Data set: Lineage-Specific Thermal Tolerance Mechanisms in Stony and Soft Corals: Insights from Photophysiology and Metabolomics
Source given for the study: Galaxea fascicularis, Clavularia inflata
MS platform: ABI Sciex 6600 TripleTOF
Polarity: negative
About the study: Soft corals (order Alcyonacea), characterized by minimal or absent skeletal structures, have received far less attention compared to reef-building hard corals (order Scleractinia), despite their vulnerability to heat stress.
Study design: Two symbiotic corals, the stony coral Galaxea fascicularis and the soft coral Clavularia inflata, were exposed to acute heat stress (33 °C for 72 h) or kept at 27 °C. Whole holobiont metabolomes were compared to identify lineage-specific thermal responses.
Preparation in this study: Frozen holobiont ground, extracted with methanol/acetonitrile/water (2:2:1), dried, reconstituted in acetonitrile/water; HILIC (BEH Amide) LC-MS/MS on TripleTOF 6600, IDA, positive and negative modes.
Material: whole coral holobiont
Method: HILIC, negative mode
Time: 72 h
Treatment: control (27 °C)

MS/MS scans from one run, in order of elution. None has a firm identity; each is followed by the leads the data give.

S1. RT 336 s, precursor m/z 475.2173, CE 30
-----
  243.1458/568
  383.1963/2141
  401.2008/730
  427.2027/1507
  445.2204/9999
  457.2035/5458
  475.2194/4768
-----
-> Losses from the precursor: H2O to 457.2035. Tentative formulas, best first: C23H31N4O7- (score 0.21, explains 100%).

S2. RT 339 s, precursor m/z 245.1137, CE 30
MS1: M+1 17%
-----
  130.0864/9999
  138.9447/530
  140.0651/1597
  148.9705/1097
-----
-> Best ion formula, uncertain: C10H17N2O5-.
Possible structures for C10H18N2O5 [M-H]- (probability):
  Asp-Ile, CCC(C)C(NC(=O)C(N)CC(=O)O)C(=O)O (0.15)
  aspartylleucine, CC(C)CC(NC(=O)C(N)CC(=O)O)C(=O)O (0.04)
  none of these (0.81)
Peak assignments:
  130.0864 C6H12NO2-

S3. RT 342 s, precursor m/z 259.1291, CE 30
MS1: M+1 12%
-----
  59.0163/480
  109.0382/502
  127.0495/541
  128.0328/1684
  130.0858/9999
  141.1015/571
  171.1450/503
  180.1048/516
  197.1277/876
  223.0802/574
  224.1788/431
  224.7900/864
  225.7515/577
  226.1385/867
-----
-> Tentatively gamma-Glutamylleucine, CC(C)CC(NC(=O)CCC(N)C(=O)O)C(=O)O or a related isomer (C11H20N2O5, [M-H]-). Class: Carboxylic acids and derivatives. This scan alone may not settle the call.
Possible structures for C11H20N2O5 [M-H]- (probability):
  gamma-Glutamylleucine, CC(C)CC(NC(=O)CCC(N)C(=O)O)C(=O)O (0.54)
  gamma-Glu-Ile, CCC(C)C(NC(=O)CCC(N)C(=O)O)C(=O)O (0.13)
  none of these (0.33)
Peak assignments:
  197.1277 C10H17N2O2- loss of CH2O3
  180.1048 C10H14NO2- loss of CH5NO3
  141.1015 C7H13N2O-
  130.0858 C6H12NO2-
  127.0495 C5H7N2O2-

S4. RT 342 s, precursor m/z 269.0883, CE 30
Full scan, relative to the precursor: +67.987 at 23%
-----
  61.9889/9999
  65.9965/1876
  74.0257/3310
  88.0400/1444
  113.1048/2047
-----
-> Best ion formula, uncertain: C10H13N4O5-.
Peak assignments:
  88.0400 C3H6NO2-
  74.0257 C2H4NO2-

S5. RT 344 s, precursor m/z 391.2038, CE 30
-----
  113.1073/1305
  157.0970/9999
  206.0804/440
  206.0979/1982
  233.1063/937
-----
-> Low-mass fragments fit 113.1073 C6H13N2-. Tentative formulas, best first: C24H27N2O3- (score 0.16, explains 100%).

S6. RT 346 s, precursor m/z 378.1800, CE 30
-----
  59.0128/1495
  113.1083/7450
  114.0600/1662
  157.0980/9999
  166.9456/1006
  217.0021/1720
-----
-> Low-mass fragments fit 113.1083 C6H13N2-, 59.0128 C2H3O2-. The spectrum may be mixed.

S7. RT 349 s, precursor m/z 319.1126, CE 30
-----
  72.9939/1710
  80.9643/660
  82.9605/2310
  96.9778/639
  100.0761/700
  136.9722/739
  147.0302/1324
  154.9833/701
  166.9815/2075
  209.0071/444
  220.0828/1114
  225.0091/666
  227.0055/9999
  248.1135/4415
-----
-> Low-mass fragments fit 72.9939 C2HO3-. Tentative formulas, best first: C12H19N2O8- (score 0.14, explains 60%). The spectrum may be mixed.

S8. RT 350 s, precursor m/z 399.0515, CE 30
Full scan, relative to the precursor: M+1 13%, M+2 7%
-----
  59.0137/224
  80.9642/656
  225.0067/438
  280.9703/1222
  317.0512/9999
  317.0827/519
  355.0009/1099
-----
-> Tentative formulas, best first: C12H19N2O9S2- (score 0.46, explains 100%).

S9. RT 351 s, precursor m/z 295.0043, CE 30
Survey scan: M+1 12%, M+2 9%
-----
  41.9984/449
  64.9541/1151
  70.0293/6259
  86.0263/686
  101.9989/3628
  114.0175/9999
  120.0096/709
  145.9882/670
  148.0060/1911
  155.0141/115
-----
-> Likely formula C8H12N2O6S2 ([M-H]-, ion C8H11N2O6S2-).
Possible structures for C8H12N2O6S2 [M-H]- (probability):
  O=CNC(CSSCC(NC=O)C(=O)O)C(=O)O (0.48)
  O=CNC(CSSCC(C=O)NC(=O)O)C(=O)O (0.12)
  NC(CSSCC(C(=O)O)N(C=O)C=O)C(=O)O (0.06)
  none of these (0.34)
Peak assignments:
  148.0060 C4H6NO3S-
  86.0263 C3H4NO2-
  70.0293 C3H4NO-
  64.9541 HS2-
  41.9984 CNO-

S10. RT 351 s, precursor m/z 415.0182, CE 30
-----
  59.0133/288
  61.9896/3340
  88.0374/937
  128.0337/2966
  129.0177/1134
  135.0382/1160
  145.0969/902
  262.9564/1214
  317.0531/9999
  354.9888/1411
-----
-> Tentative formulas, best first: C11H16N2O11PS- (score 0.12, explains 93%). The spectrum may be mixed.

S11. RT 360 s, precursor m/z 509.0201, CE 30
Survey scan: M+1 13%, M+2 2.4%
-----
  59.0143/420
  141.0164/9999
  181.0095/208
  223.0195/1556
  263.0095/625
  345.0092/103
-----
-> Likely salt cluster ion: C12H19O13Na6-.

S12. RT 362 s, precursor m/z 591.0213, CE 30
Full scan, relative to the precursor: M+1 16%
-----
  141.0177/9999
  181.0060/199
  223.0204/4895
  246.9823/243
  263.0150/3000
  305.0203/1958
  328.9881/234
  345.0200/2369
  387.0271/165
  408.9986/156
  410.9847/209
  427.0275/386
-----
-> Tentative formulas, best first: C17H20O21P- (score 0.52, explains 100%); C19H15N2O20- (score 0.08, explains 97%). Top candidate: [M-H]- of C17H21O21P. If C17H20O21P-: assigned ions: 305.0203 C14H10O6P-, 263.0150 C5H12O10P-, 141.0177 C6H5O4-.

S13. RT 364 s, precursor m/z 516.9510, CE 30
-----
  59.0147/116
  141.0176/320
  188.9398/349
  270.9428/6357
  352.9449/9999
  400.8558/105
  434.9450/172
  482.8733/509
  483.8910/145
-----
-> Reads as inorganic or metal-containing ion.

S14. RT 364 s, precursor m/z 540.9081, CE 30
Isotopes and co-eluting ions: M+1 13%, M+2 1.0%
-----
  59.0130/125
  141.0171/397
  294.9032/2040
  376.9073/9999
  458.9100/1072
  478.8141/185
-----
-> Reads as inorganic or metal-containing ion.

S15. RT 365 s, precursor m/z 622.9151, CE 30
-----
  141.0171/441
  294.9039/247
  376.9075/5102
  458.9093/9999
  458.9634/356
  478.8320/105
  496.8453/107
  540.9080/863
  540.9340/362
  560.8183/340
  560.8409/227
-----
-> Reads as inorganic or metal-containing ion.
